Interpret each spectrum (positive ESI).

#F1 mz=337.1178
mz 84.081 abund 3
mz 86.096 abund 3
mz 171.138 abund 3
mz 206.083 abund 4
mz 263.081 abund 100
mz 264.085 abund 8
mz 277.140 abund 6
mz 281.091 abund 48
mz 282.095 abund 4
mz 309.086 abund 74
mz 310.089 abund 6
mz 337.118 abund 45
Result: Mass differences fit C2H4 to 309.086. Candidate ion formulas, none certain: C19H17N2O4+ (72% of fragment height). If right, neutral C19H16N2O4, [M+H]+. Assuming C19H17N2O4+: fragments: 309.086 C17H13N2O4+, 281.091 C16H13N2O3+, 263.081 C16H11N2O2+. Elutes at 5.0 min.

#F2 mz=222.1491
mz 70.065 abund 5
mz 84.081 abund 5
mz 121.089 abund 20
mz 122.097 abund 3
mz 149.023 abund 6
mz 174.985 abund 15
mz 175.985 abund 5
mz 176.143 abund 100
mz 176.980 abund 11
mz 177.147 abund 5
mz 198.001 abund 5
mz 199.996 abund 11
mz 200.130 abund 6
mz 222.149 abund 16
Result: Mass differences fit CH2O2 to 176.143. Candidate ion formulas, none certain: C13H20NO2+ (45% of fragment height). Elutes at 5.0 min.

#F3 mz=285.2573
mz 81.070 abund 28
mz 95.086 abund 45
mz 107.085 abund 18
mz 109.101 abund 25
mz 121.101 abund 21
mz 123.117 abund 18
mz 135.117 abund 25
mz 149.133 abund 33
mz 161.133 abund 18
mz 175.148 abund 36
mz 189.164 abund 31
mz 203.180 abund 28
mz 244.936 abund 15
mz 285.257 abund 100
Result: Fragments with one fitting formula: 161.133 C12H17+, 149.133 C11H17+, 135.117 C10H15+, 123.117 C9H15+, 121.101 C9H13+, 109.101 C8H13+, 107.085 C8H11+, 95.086 C7H11+, 81.070 C6H9+. Elutes at 4.8 min.

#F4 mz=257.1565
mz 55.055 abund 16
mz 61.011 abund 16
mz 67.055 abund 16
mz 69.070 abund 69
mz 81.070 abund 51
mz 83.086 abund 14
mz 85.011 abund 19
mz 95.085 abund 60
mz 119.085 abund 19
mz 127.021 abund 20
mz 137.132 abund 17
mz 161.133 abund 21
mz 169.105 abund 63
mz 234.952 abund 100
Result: Ion formula probably C14H25O2S+. Elutes at 4.9 min.
Annotated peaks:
m/z 55.055 C4H7+
m/z 61.011 C2H5S+
m/z 67.055 C5H7+
m/z 69.070 C5H9+
m/z 81.070 C6H9+
m/z 83.086 C6H11+
m/z 85.011 C4H5S+
m/z 95.085 C7H11+
m/z 119.085 C9H11+
m/z 127.021 C6H7OS+
m/z 137.132 C10H17+
m/z 161.133 C12H17+ (loss of C2H8O2S)
m/z 169.105 C10H17S+ (loss of C4H8O2)

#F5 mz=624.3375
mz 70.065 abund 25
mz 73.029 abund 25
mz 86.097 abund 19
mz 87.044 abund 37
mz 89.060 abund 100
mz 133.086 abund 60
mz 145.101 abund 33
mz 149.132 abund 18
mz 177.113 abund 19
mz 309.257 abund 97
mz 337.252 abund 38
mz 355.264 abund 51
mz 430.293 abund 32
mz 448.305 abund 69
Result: Mass differences fit C6H8O6 to 448.305. Candidate ion formulas, none certain: C32H50NO11+ (100% of fragment height). Assuming C32H50NO11+: assigned ions: 448.305 C26H42NO5+, 355.264 C24H35O2+, 337.252 C24H33O+, 309.257 C23H33+, 177.113 C8H17O4+, 149.132 C11H17+, 145.101 C11H13+, 89.060 C4H9O2+, 87.044 C4H7O2+, 73.029 C3H5O2+. Elutes at 4.3 min.

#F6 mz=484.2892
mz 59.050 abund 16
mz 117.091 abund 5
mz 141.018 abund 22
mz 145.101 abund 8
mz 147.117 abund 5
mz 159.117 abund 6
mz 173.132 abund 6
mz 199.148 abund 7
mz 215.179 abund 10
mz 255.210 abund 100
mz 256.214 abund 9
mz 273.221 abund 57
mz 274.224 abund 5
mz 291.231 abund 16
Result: [M+NH4]+ of C25H38O8; probably Androsterone glucuronide, CC12CCC3C(CCC4CC(OC5OC(C(=O)O)C(O)C(O)C5O)CCC43C)C1CCC2=O or a near isomer. Elutes at 4.5 min.
Annotated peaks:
m/z 59.050 C3H7O+
m/z 117.091 C6H13O2+
m/z 141.018 C6H5O4+
m/z 145.101 C11H13+
m/z 147.117 C11H15+
m/z 159.117 C12H15+
m/z 173.132 C13H17+
m/z 199.148 C15H19+
m/z 215.179 C16H23+
m/z 255.210 C19H27+
m/z 273.221 C19H29O+
m/z 291.231 C19H31O2+
Candidates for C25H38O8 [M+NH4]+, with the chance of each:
Androsterone glucuronide, CC12CCC3C(CCC4CC(OC5OC(C(=O)O)C(O)C(O)C5O)CCC43C)C1CCC2=O (0.75)
5alpha-dihydrotestosterone 17-O-(beta-glucuronate), CC12CCC(=O)CC1CCC1C2CCC2(C)C(OC3OC(C(=O)O)C(O)C(O)C3O)CCC12 (0.05)
not listed (0.20)

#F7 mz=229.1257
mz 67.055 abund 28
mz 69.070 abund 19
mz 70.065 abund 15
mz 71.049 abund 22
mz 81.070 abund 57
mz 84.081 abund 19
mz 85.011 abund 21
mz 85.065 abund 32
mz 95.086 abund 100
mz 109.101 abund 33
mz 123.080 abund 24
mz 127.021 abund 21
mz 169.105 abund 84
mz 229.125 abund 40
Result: Mass differences fit C2H4O2 to 169.105. Fragments with one fitting formula: 123.080 C8H11O+, 109.101 C8H13+, 95.086 C7H11+, 85.065 C5H9O+, 81.070 C6H9+, 71.049 C4H7O+, 70.065 C4H8N+, 69.070 C5H9+, 67.055 C5H7+. Possible markers: 70.065 (proline immonium). Elutes at 5.0 min.

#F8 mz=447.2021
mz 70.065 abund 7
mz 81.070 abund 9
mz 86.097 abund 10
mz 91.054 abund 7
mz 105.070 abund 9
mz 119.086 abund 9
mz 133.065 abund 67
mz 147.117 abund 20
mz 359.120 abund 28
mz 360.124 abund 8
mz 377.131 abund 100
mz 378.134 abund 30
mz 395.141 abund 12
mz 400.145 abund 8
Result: Fragments with one fitting formula: 147.117 C11H15+, 119.086 C9H11+, 105.070 C8H9+, 91.054 C7H7+, 86.097 C5H12N+, 81.070 C6H9+, 70.065 C4H8N+. Elutes at 5.1 min.

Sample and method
Species: Homo sapiens
MS platform: Q Exactive
Study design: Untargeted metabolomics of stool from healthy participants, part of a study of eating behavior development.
Method: C18 RP-UHPLC, Q Exactive, positive mode
Material: stool
Clinical group: healthy
Extract: ethanol-water (9:1)
Study: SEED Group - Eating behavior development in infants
